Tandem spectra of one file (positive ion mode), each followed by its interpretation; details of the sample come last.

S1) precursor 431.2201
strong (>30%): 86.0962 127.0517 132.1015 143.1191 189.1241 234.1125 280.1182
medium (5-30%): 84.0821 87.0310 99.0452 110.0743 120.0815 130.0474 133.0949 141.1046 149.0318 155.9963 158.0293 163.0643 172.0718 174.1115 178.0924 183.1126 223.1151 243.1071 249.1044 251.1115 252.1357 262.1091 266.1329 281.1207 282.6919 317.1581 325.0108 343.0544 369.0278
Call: Small ions: 172.0718 C6H10N3O3+, 143.1191 C7H15N2O+, 120.0815 C8H10N+, 99.0452 C5H7O2+, 86.0962 C5H12N+, 84.0821 C5H10N+. Commonly read as 120.0815 (phenylalanine immonium), 86.0962 (leucine or isoleucine immonium), 84.0821 (lysine or pipecolate immonium), though other structures fit. Elutes at 1.4 min.

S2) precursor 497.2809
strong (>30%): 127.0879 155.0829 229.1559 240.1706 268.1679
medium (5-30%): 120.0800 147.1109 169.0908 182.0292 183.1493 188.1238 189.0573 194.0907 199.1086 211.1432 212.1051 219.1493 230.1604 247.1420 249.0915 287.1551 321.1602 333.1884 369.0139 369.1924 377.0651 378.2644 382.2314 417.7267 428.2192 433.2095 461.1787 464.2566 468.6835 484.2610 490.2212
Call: Ion formula probably C23H38N5O7+. The selected precursor is its M+1 isotope peak. (p = 0.53). Elutes at 2.7 min.

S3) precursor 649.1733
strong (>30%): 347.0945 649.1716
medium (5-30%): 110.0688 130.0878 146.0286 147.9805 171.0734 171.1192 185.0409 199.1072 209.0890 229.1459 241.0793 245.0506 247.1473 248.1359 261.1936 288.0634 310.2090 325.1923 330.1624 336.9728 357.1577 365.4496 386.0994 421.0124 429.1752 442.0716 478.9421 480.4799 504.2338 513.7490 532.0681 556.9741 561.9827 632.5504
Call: Small ions: 130.0878 C6H12NO2+. Elutes at 2.9 min.

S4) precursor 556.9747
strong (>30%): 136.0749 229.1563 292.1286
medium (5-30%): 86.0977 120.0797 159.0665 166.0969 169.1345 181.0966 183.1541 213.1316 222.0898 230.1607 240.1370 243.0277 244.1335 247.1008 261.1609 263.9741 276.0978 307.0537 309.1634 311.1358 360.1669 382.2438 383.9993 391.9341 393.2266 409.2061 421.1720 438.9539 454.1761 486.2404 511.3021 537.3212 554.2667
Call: Small ions: 86.0977 C5H12N+. Commonly read as 86.0977 (leucine or isoleucine immonium), though other structures fit. Elutes at 3.0 min.

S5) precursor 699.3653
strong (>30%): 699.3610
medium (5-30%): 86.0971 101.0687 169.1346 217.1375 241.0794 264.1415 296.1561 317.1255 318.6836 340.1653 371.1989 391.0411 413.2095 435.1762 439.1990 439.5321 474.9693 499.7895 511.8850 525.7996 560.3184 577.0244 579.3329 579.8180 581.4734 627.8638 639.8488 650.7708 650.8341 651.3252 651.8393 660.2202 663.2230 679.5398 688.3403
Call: Small ions: 86.0971 C5H12N+. Commonly read as 86.0971 (leucine or isoleucine immonium), though other structures fit. Elutes at 3.1 min.

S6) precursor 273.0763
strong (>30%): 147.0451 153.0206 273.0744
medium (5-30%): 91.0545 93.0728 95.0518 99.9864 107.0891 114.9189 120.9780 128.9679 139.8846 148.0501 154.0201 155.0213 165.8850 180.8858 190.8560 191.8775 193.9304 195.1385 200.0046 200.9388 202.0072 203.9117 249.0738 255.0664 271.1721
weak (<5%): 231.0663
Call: C15H13O5+; most likely C15H12O5 as [M+H]+. No structure assigned. Some main peaks are unassigned, so the spectrum may be mixed. Elutes at 3.8 min.

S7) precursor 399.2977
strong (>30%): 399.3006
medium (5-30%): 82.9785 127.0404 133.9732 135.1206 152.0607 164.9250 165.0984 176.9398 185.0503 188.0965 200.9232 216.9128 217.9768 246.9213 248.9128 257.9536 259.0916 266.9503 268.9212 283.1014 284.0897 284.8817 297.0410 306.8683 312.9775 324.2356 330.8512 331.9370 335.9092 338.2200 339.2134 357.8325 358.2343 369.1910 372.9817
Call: Ion formula probably C23H40N2NaO2+. This ion alone may not settle the call. Elutes at 4.1 min.

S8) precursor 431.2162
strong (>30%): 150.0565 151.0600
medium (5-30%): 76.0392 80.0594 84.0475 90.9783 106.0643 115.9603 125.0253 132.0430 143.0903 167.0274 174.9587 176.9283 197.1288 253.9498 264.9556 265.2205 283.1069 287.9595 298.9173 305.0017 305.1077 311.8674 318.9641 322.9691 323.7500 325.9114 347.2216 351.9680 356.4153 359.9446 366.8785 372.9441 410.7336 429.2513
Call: Ion formula probably C23H31N2O6+. This scan alone may not settle the call. Some main peaks are unassigned, so the spectrum may be mixed. Elutes at 4.2 min.

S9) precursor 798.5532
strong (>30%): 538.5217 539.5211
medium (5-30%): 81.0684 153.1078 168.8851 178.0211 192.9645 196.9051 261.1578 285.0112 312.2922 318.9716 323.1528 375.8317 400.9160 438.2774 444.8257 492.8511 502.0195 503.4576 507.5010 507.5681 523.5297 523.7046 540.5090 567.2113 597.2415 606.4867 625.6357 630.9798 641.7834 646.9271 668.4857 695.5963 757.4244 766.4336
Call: Tentatively the lipid PI-Cer 34:0;O3 (C40H80NO12P, [M+H]+). This scan alone may not settle the call. (p = 0.58). Elutes at 5.5 min.
Peak assignments: 668.4857 = C34H71NO9P+ (C6H10O3 lost); 606.4867 = C33H69NO6P+ (C7H12O6 lost); 539.5211 = C38H67O+; 538.5217 = C34H68NO3+; 523.5297 = C38H67+; 438.2774 = C24H41NO4P+; 312.2922 = C19H38NO2+

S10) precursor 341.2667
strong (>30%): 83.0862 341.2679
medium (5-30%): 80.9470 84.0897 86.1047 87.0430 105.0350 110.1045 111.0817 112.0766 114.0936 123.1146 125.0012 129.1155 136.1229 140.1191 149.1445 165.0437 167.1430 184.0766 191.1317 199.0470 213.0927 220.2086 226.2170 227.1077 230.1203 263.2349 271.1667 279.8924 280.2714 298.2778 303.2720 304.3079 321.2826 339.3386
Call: Small ions: 112.0766 C6H10NO+, 111.0817 C7H11O+, 83.0862 C6H11+. Elutes at 6.8 min.

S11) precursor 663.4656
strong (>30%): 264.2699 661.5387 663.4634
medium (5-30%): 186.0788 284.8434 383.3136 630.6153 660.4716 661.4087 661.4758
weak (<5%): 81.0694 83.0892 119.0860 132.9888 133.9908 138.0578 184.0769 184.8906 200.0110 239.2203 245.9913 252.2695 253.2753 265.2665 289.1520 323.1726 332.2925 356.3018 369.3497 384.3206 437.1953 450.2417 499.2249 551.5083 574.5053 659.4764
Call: Small ions: 119.0860 C9H11+, 81.0694 C6H9+. Elutes at 6.9 min.

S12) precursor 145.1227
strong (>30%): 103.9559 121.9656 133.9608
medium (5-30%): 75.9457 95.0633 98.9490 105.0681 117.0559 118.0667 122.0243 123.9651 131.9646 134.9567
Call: No annotation. Elutes at 7.0 min.

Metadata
Organism or sample type: Bacteroides dorei
MS platform: maXis
Study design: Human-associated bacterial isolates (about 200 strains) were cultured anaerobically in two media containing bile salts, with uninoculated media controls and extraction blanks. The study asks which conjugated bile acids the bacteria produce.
This injection: method: polar C18 reverse phase, positive ESI, maXis Q-ToF; extract: methanol; material: bacterial culture; time: 72 h anaerobic incubation; strain: Bacteroides dorei CL02T12C06; medium: fecal culture medium with bile salts
Dataset: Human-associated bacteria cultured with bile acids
